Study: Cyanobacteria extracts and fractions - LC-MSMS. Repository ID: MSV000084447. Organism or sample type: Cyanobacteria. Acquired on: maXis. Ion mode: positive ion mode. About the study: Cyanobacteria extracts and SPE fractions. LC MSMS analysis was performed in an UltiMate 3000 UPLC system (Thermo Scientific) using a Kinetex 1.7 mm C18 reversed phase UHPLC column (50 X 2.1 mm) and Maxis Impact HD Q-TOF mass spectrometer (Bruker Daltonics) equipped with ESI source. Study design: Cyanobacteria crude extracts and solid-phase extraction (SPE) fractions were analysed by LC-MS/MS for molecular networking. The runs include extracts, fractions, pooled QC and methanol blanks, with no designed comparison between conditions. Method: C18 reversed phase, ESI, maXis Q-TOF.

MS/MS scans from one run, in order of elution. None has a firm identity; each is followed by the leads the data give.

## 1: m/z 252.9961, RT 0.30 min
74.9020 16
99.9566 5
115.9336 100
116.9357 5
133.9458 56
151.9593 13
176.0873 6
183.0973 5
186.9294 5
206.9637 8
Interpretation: Likely inorganic or metal-containing ion.

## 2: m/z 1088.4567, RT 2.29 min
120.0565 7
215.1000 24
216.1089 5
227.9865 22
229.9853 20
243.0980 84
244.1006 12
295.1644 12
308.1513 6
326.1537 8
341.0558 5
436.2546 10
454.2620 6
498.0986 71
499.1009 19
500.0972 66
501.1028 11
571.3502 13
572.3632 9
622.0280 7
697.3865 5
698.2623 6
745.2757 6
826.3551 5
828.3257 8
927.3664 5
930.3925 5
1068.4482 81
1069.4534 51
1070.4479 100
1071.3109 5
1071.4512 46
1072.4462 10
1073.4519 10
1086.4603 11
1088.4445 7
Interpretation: Neutral losses: H2O to 1070.4479, HF to 1068.4482. No formula scored well. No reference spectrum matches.

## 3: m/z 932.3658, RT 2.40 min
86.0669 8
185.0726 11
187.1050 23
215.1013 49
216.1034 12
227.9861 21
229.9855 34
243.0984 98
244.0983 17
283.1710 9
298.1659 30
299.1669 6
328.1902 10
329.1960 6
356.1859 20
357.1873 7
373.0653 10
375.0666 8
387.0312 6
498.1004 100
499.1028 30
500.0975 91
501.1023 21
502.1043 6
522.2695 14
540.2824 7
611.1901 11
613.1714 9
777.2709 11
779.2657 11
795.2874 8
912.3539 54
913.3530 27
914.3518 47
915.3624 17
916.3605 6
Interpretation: Neutral losses: H2O to 914.3518, HF to 912.3539. No formula scored well. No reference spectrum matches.

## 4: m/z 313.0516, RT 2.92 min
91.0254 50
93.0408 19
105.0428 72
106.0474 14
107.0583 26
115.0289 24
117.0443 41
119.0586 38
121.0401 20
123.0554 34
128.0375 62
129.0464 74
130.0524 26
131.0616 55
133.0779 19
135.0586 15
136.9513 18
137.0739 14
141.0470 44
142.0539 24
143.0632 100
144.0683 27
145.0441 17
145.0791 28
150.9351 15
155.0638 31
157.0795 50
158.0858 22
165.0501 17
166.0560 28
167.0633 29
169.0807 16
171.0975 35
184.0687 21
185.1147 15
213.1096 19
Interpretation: Formula candidates: C12H13N2O6S+ 0.13. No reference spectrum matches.

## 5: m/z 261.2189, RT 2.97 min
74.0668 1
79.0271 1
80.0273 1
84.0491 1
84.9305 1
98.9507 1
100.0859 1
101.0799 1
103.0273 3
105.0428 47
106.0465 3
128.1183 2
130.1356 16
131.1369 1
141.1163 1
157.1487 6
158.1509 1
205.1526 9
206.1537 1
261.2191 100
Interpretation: Formula candidates: C13H29N2O3+ 0.24. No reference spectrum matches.

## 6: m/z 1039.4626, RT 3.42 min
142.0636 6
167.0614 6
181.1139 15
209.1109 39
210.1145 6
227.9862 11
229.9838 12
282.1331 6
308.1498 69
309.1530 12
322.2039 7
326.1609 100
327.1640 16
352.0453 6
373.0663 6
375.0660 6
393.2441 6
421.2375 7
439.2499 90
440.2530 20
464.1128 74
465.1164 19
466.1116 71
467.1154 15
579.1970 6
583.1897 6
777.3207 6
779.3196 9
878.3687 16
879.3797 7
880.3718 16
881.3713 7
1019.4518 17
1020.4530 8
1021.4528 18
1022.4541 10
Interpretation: Neutral losses: H2O to 1021.4528, HF to 1019.4518. No formula scored well. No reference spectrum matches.

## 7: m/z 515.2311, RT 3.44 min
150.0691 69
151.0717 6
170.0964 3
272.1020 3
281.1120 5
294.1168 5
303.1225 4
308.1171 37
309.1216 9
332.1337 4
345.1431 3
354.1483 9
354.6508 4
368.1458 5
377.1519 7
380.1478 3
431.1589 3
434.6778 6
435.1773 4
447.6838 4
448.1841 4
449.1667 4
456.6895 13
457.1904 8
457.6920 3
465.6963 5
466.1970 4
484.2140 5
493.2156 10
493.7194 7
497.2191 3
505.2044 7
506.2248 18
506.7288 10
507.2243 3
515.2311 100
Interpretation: Formula candidates: C29H31N4O5+ 0.10. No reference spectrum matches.

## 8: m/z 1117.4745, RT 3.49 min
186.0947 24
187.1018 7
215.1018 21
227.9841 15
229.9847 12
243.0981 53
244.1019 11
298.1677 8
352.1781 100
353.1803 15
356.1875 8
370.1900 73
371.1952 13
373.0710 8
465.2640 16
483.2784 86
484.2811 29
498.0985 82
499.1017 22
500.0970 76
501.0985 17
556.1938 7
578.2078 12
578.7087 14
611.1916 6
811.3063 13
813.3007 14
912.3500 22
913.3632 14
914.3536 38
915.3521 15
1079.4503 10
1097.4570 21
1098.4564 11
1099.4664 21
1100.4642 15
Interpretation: Neutral losses: H2O to 1099.4664, HF to 1097.4570. No formula scored well. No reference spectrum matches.

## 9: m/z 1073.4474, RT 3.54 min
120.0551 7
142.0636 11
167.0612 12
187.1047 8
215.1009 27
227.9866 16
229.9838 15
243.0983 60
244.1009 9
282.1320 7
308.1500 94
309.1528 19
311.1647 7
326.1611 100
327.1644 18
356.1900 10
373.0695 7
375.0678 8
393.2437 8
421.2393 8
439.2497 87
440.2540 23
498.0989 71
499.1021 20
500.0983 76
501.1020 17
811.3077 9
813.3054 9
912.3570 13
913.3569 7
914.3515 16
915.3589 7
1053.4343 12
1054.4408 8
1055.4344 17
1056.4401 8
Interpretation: Neutral losses: H2O to 1055.4344, HF to 1053.4343. No formula scored well. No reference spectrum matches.

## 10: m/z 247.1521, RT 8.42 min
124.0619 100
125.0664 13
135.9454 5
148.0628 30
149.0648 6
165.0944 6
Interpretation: No formula scored well. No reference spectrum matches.

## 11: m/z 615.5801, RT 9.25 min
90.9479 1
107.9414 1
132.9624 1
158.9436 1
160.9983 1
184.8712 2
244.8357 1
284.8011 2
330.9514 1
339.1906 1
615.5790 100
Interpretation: Likely inorganic or metal-containing ion. A better scan would help confirm this.

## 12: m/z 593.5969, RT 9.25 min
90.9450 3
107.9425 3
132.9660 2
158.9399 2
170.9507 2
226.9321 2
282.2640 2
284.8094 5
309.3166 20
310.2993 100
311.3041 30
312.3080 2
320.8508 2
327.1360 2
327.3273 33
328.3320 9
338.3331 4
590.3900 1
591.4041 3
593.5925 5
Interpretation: Formula candidates: C38H77N2O2+ 0.61. Top candidate: [M+H]+ of C38H76N2O2. Under C38H77N2O2+: assigned ions: 327.3273 C21H43O2+, 309.3166 C21H41O+. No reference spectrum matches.

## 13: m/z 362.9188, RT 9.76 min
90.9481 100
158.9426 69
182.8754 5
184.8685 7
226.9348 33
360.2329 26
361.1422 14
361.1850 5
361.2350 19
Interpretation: Likely inorganic or metal-containing ion.

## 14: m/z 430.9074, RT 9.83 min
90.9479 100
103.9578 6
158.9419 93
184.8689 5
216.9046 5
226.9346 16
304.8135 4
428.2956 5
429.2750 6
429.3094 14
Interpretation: Likely inorganic or metal-containing ion.

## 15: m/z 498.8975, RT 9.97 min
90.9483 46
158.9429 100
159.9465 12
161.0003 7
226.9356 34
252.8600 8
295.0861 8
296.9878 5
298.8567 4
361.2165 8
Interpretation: Likely inorganic or metal-containing ion.

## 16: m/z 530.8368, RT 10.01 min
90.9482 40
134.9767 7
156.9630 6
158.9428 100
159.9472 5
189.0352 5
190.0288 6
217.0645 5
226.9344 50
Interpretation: Likely inorganic or metal-containing ion.
